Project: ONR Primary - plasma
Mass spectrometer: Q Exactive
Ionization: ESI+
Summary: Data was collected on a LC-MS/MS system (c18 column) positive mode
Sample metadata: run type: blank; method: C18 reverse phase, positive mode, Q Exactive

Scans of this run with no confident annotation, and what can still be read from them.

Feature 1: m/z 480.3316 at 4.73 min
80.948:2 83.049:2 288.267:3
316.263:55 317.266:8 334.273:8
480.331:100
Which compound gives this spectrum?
Tentative composition C27H46NO6+. A better scan would help confirm this.
Annotated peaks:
- 288.267 = C20H34N+
- 316.263 = C21H34NO+
- 334.273 = C21H36NO2+
- 480.331 = C27H46NO6+ precursor

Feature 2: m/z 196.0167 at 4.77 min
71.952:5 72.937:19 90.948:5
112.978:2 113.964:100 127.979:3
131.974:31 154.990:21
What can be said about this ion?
Reads as inorganic or metal-containing ion.

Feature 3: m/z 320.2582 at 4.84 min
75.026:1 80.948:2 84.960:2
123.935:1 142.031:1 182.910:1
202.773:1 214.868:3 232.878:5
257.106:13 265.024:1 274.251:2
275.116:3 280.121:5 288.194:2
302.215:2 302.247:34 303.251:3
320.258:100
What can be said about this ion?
Ion formula C20H34NO2+; adduct and structure open. A better scan would help confirm this.
Annotated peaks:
- 302.247 = C20H32NO+ (loss of H2O)
- 320.258 = C20H34NO2+ precursor

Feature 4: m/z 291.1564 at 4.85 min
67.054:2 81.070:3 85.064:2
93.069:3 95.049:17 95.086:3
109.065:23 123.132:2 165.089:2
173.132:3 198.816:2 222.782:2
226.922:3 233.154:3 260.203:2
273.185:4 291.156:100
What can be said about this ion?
Tentative composition C15H24NaO4+.
Annotated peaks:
- 67.054 = C5H7+
- 81.070 = C6H9+
- 85.064 = C5H9O+
- 93.069 = C7H9+
- 95.049 = C6H7O+
- 95.086 = C7H11+
- 109.065 = C7H9O+
- 165.089 = C8H14NaO2+
- 173.132 = C13H17+
- 233.154 = C15H21O2+ (loss of H3NaO2)
- 291.156 = C15H24NaO4+ precursor
Possible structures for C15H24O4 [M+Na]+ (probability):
- CC(=O)OC(C)CCC12OOC(C=C1C)CC2(C)C: 9%
- Trichocadinin J, COC(=O)C1=CC2C(C(C)C)CCC(CO)C2OC1: 3%
- not listed: 88%

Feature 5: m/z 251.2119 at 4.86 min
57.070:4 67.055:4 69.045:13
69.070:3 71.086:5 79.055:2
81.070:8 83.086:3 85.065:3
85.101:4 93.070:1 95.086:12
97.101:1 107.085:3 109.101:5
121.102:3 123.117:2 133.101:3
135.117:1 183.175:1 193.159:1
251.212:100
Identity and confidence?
Tentative formulas, best first: C15H27N2O+, score 0.75. If right, neutral C15H26N2O, [M+H]+. Under C15H27N2O+: fragments: 193.159 C13H21O+, 183.175 C12H23O+, 135.117 C10H15+, 133.101 C10H13+, 123.117 C9H15+, 121.102 C9H13+, 109.101 C8H13+, 107.085 C8H11+, 97.101 C7H13+, 95.086 C7H11+, 93.070 C7H9+, 85.101 C6H13+, 85.065 C5H9O+, 83.086 C6H11+, 81.070 C6H9+, 79.055 C6H7+, 71.086 C5H11+, 69.070 C5H9+, 69.045 C3H5N2+, 67.055 C5H7+, 57.070 C4H9+.

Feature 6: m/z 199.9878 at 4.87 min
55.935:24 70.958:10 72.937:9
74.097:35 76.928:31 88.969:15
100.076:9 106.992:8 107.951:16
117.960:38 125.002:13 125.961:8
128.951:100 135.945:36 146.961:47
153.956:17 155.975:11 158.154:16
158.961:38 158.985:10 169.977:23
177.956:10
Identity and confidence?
Reads as inorganic or metal-containing ion.

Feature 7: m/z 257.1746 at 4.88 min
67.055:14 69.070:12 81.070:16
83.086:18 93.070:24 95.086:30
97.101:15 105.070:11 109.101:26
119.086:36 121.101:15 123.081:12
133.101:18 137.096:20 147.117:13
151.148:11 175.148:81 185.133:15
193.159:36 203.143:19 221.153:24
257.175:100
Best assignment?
Ion C14H25O4+, likely [M+H]+ of C14H24O4; structure open. Likely class: Fatty Acyls.
Annotated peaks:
- 67.055 = C5H7+
- 69.070 = C5H9+
- 81.070 = C6H9+
- 83.086 = C6H11+
- 93.070 = C7H9+
- 95.086 = C7H11+
- 97.101 = C7H13+
- 105.070 = C8H9+
- 109.101 = C8H13+
- 119.086 = C9H11+
- 121.101 = C9H13+
- 123.081 = C8H11O+
- 133.101 = C10H13+
- 137.096 = C9H13O+
- 147.117 = C11H15+
- 151.148 = C11H19+
- 175.148 = C13H19+ (loss of CH6O4)
- 185.133 = C14H17+ (loss of H8O4)
- 193.159 = C13H21O+ (loss of CH2O2 + H2O)
- 203.143 = C14H19O+ (loss of 3 H2O)
- 221.153 = C14H21O2+ (loss of 2 H2O)
- 257.175 = C14H25O4+ precursor

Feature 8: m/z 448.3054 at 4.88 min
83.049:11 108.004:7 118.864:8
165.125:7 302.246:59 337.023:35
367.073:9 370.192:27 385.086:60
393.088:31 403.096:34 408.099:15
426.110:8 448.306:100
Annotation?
Tentative composition C26H42NO5+. A better scan would help confirm this. Much of the strong signal is not assigned to this ion.

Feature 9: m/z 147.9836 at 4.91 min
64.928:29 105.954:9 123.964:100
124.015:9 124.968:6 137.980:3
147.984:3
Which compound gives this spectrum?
Reads as inorganic or metal-containing ion.

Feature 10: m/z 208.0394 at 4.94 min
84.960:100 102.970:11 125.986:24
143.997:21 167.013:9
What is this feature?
Likely calcium adduct ion: CaC7H10N3O2+.

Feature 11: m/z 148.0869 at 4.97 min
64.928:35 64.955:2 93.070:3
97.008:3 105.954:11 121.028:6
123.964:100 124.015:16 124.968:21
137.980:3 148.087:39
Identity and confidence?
Tentative composition C8H10N3+. The call may need more than this one scan. Much of the strong signal is not assigned to this ion.

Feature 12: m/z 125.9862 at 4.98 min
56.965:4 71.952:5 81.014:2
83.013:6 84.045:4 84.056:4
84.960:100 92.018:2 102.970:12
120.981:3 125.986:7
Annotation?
Likely calcium adduct ion: CaC3H4NO2+.

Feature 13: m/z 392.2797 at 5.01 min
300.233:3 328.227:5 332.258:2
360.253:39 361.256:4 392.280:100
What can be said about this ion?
Ion C23H38NO4+, likely [M+H]+ of C23H37NO4; structure open. Likely class: Prenol lipids.
Annotated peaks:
- 300.233 = C20H30NO+ (loss of C3H8O3)
- 328.227 = C21H30NO2+ (loss of C2H8O2)
- 332.258 = C21H34NO2+ (loss of C2H4O2)
- 360.253 = C22H34NO3+ (loss of CH4O)
- 392.280 = C23H38NO4+ precursor
Possible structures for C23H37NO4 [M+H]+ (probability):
- CCN1CC2(C)CCC(OC)C34C5CC6C(OC)CC(O)(C(CC23)C14)C5C6O: 22%
- CCN1CC2(COC)CCCC34C5CC6C(OC)CC(O)(C(CC23)C14)C5C6O: 6%
- CCN1CC2CCC(OC)C34C2CC(C)(C13)C1(O)CC(OC)C2CC4C1C2O: 5%
- CCN1CC2CCC(OC)C34C2CC(C13)C1(O)CC(OC)C2CC4C1C2OC (in silico): 3%
- not listed: 64%

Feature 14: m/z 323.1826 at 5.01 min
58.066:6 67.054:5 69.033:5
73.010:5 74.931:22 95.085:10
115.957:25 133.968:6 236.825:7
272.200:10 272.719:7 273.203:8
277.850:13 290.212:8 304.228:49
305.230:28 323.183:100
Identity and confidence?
Tentative composition C16H28NaO5+. This ion alone may not settle the call.

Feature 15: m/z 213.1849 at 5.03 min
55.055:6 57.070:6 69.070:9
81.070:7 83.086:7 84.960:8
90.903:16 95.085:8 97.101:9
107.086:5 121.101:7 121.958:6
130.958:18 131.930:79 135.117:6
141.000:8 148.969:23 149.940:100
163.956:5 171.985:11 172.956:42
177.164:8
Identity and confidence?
Tentative composition C13H25O2+. Much of the strong signal is not assigned to this ion.

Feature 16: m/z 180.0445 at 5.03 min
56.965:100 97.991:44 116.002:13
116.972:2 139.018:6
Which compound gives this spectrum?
Likely calcium adduct ion: CaC6H10N3O+.

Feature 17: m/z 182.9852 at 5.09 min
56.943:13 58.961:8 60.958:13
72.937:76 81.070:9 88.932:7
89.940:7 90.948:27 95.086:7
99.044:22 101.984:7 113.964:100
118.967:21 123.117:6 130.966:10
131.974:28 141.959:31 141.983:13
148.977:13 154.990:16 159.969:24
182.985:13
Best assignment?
Reads as inorganic or metal-containing ion.

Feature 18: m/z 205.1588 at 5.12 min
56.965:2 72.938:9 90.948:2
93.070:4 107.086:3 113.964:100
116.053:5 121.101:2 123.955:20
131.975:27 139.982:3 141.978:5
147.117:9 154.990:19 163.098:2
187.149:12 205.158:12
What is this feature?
Ion formula C14H21O+; adduct and structure open. Much of the strong signal is not assigned to this ion.

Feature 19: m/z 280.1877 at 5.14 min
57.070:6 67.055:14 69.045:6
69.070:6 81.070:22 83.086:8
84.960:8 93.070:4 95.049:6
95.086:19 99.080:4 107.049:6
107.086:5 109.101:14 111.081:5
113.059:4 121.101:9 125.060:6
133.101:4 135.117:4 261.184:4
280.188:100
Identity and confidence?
Ion C14H27NNaO3+, likely [M+Na]+ of C14H27NO3; structure open. This ion alone may not settle the call.
Annotated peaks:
- 57.070 = C4H9+
- 67.055 = C5H7+
- 69.070 = C5H9+
- 81.070 = C6H9+
- 83.086 = C6H11+
- 93.070 = C7H9+
- 95.049 = C6H7O+
- 95.086 = C7H11+
- 99.080 = C6H11O+
- 107.049 = C7H7O+
- 107.086 = C8H11+
- 109.101 = C8H13+
- 111.081 = C7H11O+
- 113.059 = C6H9O2+
- 121.101 = C9H13+
- 125.060 = C7H9O2+
- 133.101 = C10H13+
- 135.117 = C10H15+
- 280.188 = C14H27NNaO3+ precursor

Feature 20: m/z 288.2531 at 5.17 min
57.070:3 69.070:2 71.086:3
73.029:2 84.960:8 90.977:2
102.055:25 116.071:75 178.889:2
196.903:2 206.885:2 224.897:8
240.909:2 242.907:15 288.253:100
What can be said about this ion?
[M+H]+ of C16H33NO3; a weak lead is 2-(dodecylamino)-3-hydroxybutanoic acid, CCCCCCCCCCCCNC(C(=O)O)C(C)O or something close to it.
Annotated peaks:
- 57.070 = C4H9+
- 71.086 = C5H11+
- 102.055 = C4H8NO2+
- 116.071 = C5H10NO2+
- 288.253 = C16H34NO3+ precursor
Possible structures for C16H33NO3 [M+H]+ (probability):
- 2-(dodecylamino)-3-hydroxybutanoic acid, CCCCCCCCCCCCNC(C(=O)O)C(C)O: 68%
- 4-[dodecyl(hydroxy)amino]butanoic acid, CCCCCCCCCCCCN(O)CCCC(=O)O: 3%
- CCCCCCCCCCCCCNC(CO)C(=O)O: 3%
- not listed: 26%

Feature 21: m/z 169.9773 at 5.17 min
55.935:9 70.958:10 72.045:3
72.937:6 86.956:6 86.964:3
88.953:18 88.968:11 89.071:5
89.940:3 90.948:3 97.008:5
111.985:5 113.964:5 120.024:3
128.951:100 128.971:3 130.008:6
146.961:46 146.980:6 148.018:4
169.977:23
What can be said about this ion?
Reads as inorganic or metal-containing ion.

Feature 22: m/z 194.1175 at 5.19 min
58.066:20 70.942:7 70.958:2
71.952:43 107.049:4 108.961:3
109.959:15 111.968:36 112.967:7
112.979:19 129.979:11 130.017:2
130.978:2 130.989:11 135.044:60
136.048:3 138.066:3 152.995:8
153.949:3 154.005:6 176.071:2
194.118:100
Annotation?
Ion C11H16NO2+, likely [M]+ of C11H16NO2; structure open.
